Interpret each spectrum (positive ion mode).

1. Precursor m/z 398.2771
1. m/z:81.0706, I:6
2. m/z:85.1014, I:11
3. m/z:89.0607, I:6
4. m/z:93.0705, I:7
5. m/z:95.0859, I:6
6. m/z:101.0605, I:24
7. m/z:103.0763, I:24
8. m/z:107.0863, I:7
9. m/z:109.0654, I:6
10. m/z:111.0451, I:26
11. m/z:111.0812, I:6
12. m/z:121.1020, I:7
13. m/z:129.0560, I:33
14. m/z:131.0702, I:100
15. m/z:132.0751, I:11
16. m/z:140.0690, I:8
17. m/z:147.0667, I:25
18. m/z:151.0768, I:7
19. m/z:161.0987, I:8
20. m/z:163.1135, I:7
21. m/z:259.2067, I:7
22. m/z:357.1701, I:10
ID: The ion is C18H40NO8+. A better scan would help confirm this. Eluted at 3.3 min.
Peaks:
  81.0706 = C6H9+
  85.1014 = C6H13+
  89.0607 = C4H9O2+
  93.0705 = C7H9+
  95.0859 = C7H11+
  101.0605 = C5H9O2+
  103.0763 = C5H11O2+
  107.0863 = C8H11+
  109.0654 = C7H9O+
  111.0451 = C6H7O2+
  111.0812 = C7H11O+
  121.1020 = C9H13+
  131.0702 = C6H11O3+

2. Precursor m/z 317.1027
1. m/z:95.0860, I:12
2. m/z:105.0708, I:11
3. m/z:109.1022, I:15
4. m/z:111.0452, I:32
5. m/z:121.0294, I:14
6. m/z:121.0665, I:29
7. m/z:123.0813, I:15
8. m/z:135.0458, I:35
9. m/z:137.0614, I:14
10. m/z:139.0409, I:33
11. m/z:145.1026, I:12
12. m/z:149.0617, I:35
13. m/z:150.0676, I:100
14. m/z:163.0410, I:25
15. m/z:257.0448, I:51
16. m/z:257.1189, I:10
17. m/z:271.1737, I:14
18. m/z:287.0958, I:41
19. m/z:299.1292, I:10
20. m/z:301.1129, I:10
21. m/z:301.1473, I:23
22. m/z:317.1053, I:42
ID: Ion formula probably C17H17O6+. Eluted at 3.3 min.

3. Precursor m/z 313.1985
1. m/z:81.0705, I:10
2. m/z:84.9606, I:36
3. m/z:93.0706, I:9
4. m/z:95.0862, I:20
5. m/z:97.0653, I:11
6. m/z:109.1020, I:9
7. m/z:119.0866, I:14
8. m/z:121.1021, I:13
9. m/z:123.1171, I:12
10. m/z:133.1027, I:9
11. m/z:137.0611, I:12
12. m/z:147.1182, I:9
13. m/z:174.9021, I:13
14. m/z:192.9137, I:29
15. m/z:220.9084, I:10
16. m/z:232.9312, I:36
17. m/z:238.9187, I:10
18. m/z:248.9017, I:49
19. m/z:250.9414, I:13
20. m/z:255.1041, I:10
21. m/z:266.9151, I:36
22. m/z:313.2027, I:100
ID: By mass alone: 123.1171 C9H15+, 121.1021 C9H13+, 119.0866 C9H11+, 109.1020 C8H13+, 97.0653 C6H9O+, 95.0862 C7H11+, 93.0706 C7H9+, 81.0705 C6H9+. Eluted at 3.2 min.

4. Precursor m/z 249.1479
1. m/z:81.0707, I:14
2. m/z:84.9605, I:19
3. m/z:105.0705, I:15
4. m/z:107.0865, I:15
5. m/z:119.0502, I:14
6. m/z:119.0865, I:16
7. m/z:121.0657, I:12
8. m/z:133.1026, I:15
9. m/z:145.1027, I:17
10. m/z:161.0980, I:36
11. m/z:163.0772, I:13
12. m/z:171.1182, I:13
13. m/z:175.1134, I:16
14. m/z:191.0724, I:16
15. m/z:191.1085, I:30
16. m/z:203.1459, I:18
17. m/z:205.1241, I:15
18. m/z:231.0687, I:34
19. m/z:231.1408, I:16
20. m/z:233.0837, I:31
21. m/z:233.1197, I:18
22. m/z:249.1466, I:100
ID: The ion is C15H21O3+. A better scan would help confirm this. Eluted at 2.8 min.

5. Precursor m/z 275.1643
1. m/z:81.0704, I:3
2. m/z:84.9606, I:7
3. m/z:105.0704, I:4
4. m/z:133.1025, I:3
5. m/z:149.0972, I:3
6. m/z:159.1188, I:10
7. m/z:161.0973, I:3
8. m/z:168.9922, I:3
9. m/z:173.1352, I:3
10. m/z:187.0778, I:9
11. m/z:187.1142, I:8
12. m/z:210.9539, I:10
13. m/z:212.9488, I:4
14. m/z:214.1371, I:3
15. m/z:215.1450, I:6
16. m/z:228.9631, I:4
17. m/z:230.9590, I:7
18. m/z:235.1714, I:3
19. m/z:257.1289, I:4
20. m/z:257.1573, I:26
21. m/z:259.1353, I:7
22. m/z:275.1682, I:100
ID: By mass alone: 105.0704 C8H9+, 81.0704 C6H9+. Eluted at 3.3 min.

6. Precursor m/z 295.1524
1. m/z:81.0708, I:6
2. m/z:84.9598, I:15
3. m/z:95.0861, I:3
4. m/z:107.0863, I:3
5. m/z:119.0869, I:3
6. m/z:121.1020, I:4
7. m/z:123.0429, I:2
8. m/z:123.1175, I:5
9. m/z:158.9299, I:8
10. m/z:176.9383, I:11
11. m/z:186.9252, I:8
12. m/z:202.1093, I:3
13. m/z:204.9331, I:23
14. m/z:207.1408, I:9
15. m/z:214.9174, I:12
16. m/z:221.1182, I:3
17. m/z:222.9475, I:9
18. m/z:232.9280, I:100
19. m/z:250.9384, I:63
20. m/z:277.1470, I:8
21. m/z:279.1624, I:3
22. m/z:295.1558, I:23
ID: Ion formula probably C14H24NaO5+. A better scan would help confirm this. Much of the strong signal is not assigned to this ion. Eluted at 3.2 min.

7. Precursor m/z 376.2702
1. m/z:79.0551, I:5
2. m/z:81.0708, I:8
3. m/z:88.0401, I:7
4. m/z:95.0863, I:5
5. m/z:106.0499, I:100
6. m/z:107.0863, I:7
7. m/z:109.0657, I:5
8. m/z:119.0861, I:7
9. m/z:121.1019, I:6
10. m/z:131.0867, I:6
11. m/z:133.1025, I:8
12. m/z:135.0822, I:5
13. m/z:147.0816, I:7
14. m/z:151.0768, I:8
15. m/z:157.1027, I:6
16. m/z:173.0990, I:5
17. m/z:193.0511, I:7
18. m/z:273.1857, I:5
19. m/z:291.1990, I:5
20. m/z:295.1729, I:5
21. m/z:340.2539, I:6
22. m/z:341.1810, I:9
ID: Ion formula probably C19H38NO6+. Eluted at 3.3 min.
Peaks:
  79.0551 = C6H7+
  81.0708 = C6H9+
  88.0401 = C3H6NO2+
  95.0863 = C7H11+
  106.0499 = C3H8NO3+
  107.0863 = C8H11+
  109.0657 = C7H9O+
  119.0861 = C9H11+
  121.1019 = C9H13+
  273.1857 = C18H25O2+

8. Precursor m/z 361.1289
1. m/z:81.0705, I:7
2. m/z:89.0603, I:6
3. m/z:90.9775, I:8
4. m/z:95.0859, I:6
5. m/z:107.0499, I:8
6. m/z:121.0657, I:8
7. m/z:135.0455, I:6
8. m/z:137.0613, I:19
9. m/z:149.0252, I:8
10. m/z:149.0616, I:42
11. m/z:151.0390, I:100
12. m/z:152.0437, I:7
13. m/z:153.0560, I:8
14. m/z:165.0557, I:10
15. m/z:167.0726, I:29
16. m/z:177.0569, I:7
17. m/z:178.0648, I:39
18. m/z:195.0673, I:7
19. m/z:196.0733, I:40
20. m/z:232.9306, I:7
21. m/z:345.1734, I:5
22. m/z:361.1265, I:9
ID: C19H21O7+; most likely C19H20O7 as [M+H]+. No structure assigned. A better scan would help confirm this. Eluted at 3.1 min.
Structure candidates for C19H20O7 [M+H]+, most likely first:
  CC(=O)c1c(O)cccc1OCC(O)COc1cccc(O)c1C(C)=O (0.34)
  none of these (0.66)
Peaks:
  81.0705 = C6H9+
  89.0603 = C4H9O2+
  95.0859 = C7H11+
  107.0499 = C7H7O+
  121.0657 = C8H9O+
  151.0390 = C8H7O3+
  165.0557 = C9H9O3+
  196.0733 = C10H12O4+•
  361.1265 = precursor

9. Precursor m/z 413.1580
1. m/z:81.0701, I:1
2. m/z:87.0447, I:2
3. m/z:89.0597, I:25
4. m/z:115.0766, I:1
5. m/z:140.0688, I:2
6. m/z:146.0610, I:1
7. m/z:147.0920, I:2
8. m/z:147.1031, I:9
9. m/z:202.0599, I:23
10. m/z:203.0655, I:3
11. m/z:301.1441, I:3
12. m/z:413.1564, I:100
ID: Ion formula probably C21H26NaO7+. A better scan would help confirm this. Eluted at 3.1 min.
Structure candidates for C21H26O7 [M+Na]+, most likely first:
  CC=Cc1cc(O)c(OC(C)C(O)c2cc(OC)c(O)c(OC)c2)c(OC)c1 (0.17)
  none of these (0.83)
Peaks:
  81.0701 = C6H9+
  87.0447 = C4H7O2+
  89.0597 = C4H9O2+
  202.0599 = C10H11NaO3+•
  301.1441 = C18H21O4+
  413.1564 = precursor

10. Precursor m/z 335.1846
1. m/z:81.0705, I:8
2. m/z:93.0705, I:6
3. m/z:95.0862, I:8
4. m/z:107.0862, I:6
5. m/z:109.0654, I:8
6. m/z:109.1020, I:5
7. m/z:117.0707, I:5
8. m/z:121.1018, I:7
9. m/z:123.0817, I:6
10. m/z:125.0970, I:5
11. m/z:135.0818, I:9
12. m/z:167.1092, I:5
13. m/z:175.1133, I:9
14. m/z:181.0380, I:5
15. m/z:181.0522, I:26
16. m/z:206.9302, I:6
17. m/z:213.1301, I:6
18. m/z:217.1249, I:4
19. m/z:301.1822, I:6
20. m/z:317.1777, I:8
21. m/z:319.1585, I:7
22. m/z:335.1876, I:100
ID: Ion formula probably C19H27O5+. A better scan would help confirm this. Eluted at 3.1 min.

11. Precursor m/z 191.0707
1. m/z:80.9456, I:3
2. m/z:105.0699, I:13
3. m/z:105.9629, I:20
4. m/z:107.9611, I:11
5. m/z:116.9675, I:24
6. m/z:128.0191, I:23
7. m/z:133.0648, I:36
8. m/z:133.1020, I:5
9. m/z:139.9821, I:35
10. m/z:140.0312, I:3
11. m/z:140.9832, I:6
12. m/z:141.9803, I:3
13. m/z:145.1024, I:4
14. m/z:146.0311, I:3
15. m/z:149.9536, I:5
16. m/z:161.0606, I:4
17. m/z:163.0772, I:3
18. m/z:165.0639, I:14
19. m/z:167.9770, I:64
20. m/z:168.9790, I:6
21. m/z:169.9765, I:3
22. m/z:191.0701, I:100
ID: The ion is C11H11O3+. A better scan would help confirm this. Much of the strong signal is not assigned to this ion. Eluted at 3.0 min.

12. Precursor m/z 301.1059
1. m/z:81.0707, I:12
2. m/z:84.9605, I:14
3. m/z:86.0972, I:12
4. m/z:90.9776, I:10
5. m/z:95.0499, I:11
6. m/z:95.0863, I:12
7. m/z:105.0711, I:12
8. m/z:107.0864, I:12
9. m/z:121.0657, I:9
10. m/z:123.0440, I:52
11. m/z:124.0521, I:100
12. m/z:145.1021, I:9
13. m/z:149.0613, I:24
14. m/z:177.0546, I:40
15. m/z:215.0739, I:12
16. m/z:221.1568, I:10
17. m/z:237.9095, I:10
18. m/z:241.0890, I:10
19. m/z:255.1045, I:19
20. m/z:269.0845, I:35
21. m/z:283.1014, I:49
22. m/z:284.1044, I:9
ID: By mass alone: 145.1021 C11H13+, 121.0657 C8H9O+, 107.0864 C8H11+, 95.0863 C7H11+, 95.0499 C6H7O+, 86.0972 C5H12N+, 81.0707 C6H9+. Eluted at 3.3 min.

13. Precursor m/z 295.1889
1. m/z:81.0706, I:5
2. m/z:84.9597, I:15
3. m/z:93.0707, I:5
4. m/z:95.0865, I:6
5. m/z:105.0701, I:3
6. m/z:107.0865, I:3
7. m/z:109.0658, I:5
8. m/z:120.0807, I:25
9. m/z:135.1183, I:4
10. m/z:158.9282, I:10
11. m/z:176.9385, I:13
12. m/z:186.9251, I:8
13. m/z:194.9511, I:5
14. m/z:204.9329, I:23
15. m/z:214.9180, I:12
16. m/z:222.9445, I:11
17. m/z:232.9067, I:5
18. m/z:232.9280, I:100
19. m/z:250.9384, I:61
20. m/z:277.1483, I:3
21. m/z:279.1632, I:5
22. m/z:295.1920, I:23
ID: By mass alone: 120.0807 C8H10N+, 95.0865 C7H11+, 93.0707 C7H9+. Commonly read as 120.0807 (phenylalanine immonium), though other structures fit. Eluted at 3.2 min.

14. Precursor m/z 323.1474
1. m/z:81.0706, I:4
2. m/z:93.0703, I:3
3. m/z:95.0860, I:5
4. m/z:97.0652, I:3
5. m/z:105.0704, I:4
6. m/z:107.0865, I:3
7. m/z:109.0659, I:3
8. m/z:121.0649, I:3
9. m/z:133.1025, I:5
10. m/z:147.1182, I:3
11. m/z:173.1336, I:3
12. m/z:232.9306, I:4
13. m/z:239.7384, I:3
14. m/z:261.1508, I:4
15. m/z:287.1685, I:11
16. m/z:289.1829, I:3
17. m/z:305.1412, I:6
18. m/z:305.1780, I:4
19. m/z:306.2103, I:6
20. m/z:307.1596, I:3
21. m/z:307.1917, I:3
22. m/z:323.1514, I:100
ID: By mass alone: 173.1336 C13H17+, 107.0865 C8H11+, 105.0704 C8H9+, 97.0652 C6H9O+, 95.0860 C7H11+, 93.0703 C7H9+, 81.0706 C6H9+. Eluted at 3.1 min.

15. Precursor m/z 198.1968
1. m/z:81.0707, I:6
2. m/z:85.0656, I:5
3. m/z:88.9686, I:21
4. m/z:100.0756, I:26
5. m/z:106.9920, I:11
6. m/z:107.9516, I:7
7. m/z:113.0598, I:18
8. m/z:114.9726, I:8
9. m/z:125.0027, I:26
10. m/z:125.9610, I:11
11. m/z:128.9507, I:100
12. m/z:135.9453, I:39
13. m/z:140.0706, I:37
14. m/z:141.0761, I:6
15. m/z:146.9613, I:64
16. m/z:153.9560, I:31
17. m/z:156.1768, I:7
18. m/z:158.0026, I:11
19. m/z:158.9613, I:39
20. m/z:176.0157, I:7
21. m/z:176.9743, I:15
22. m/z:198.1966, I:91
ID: By mass alone: 81.0707 C6H9+. Eluted at 3.3 min.

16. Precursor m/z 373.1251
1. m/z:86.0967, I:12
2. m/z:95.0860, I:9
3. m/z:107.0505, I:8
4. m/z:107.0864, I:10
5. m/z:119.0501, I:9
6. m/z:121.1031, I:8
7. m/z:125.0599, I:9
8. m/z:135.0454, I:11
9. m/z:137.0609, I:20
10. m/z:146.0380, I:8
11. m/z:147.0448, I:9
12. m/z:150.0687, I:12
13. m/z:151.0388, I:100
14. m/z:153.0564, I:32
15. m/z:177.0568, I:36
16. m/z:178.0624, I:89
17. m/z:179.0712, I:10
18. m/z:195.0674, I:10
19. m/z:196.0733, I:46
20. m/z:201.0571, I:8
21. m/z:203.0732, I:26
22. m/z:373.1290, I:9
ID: By mass alone: 107.0864 C8H11+, 95.0860 C7H11+, 86.0967 C5H12N+. Eluted at 3.2 min.

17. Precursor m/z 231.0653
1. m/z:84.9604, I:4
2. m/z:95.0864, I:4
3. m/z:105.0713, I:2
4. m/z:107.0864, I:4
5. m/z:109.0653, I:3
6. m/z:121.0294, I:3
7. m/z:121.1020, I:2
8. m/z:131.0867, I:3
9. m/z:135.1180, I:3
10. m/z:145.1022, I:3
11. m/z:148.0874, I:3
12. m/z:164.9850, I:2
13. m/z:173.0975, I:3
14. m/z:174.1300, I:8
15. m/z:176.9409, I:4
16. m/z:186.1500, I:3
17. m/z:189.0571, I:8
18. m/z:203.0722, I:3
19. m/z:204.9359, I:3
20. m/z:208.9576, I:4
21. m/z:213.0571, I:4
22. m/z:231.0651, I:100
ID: By mass alone: 109.0653 C7H9O+, 107.0864 C8H11+, 95.0864 C7H11+. Eluted at 3.0 min.

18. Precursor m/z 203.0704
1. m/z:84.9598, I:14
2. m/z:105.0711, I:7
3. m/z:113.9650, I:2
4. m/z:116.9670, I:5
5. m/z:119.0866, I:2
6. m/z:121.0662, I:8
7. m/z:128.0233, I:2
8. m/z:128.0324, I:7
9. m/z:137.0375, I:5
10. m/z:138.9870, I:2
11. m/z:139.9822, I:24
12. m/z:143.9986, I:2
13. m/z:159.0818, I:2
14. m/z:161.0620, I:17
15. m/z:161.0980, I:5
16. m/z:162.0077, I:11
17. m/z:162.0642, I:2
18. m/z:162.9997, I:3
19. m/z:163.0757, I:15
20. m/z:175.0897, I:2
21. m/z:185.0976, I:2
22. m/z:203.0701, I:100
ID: Ion formula probably C12H11O3+. Eluted at 2.9 min.

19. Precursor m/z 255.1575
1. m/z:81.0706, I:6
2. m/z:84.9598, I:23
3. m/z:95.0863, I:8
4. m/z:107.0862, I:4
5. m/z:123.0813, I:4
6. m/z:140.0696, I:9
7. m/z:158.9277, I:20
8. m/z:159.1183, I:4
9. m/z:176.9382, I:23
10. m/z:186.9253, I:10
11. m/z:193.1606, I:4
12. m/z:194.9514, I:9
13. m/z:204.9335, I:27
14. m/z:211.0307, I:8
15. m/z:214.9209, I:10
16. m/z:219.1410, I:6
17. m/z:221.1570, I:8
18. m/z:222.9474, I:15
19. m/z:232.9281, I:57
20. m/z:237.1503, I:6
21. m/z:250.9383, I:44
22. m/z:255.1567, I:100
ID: No annotation. Eluted at 3.2 min.

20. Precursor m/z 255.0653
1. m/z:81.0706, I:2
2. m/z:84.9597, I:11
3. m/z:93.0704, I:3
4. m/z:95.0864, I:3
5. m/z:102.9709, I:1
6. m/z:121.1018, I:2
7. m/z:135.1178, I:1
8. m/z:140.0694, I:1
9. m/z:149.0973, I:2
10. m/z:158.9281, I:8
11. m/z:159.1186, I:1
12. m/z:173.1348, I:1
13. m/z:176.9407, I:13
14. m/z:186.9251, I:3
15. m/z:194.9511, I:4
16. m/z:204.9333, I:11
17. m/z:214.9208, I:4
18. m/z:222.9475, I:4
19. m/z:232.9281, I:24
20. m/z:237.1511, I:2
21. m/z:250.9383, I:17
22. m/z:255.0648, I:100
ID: Reads as inorganic or metal-containing ion. A better scan would help confirm this. Eluted at 3.1 min.

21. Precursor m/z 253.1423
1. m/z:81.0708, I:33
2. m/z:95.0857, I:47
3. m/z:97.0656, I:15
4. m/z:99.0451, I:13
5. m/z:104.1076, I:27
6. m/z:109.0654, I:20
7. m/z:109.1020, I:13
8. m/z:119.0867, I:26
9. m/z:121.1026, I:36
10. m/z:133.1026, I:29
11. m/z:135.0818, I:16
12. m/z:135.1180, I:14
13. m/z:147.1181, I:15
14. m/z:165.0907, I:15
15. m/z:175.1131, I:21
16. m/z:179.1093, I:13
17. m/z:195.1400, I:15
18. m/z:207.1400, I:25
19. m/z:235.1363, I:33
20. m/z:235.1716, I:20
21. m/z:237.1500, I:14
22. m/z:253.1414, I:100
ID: Ion formula probably C12H22NaO4+. A better scan would help confirm this. Eluted at 2.9 min.

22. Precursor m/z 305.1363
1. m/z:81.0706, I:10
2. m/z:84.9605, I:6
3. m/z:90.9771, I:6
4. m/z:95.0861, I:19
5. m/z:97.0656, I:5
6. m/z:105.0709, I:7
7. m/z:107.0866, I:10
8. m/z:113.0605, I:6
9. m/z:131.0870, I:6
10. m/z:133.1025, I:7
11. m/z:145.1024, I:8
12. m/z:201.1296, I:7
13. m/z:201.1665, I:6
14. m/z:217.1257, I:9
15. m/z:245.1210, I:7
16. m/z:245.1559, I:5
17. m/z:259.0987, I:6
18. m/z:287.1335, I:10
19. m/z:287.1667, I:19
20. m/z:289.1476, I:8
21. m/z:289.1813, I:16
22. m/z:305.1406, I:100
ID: By mass alone: 113.0605 C6H9O2+, 107.0866 C8H11+, 105.0709 C8H9+, 97.0656 C6H9O+, 95.0861 C7H11+, 81.0706 C6H9+. Eluted at 3.1 min.

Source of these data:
Sample origin: Zea mays with Bacillus subtilis
MS platform: Q-Exactive
Preparation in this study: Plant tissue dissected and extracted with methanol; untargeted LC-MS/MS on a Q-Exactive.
Material: corn plant tissue
Extract: methanol
Treatment: Bacillus subtilis inoculation
Dataset: Corn-Bacillus Interaction V
MassIVE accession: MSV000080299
